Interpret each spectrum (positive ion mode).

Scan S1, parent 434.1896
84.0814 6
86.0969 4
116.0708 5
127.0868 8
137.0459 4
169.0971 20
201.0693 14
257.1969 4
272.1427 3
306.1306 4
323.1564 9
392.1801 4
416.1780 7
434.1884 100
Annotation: Tentative composition C17H32N5O4S2+. Retention time: 0.4 min.
Annotated peaks: 434.1884: precursor; 416.1780: C17H30N5O3S2+ (H2O lost); 323.1564: C12H27N4O2S2+; 306.1306: C12H24N3O2S2+; 272.1427: C12H22N3O2S+; 257.1969: C12H25N4O2+; 169.0971: C8H13N2O2+; 127.0868: C6H11N2O+; 116.0708: C5H10NO2+; 86.0969: C5H12N+; 84.0814: C5H10N+

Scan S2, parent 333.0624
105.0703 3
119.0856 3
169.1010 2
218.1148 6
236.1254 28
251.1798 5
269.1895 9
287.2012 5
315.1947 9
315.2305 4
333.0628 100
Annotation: Composition C12H14N4NaO4S+; not identified further. This ion alone may not settle the call. Retention time: 3.7 min.

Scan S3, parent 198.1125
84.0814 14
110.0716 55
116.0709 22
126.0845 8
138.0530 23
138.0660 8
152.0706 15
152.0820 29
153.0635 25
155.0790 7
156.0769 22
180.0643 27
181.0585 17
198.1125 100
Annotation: Tentative composition C10H16NO3+. Retention time: 0.3 min.

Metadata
Organism: Mus musculus
Mass spectrometer: Q Exactive
Diet phase: returned to normal diet
Method: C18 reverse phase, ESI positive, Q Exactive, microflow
Health: healthy
Treatment: normal diet (control)
Material: feces
Extract: methanol-water (4:1)
Time: day 33
Title: 09182020 Mouse diet study microflow
Tags: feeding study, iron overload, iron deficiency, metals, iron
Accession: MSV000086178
